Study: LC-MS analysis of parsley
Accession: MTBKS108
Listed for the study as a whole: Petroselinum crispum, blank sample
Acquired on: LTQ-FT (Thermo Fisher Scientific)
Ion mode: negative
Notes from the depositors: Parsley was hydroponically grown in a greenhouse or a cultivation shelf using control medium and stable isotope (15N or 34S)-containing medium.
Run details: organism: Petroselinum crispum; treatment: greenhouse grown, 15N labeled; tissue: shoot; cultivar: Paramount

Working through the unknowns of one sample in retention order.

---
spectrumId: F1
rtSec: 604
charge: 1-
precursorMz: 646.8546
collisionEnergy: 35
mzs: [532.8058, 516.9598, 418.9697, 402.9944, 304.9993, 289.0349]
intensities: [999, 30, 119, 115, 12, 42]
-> Reads as inorganic or metal-containing ion. A better scan would help confirm this.

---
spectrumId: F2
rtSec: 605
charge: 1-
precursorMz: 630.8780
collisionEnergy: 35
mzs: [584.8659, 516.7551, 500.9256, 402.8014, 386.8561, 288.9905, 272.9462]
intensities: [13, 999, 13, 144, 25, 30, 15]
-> Reads as inorganic or metal-containing ion.

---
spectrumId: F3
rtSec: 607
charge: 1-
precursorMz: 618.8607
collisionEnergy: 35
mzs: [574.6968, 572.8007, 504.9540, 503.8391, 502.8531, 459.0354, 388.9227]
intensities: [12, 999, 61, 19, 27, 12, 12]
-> Reads as inorganic or metal-containing ion.
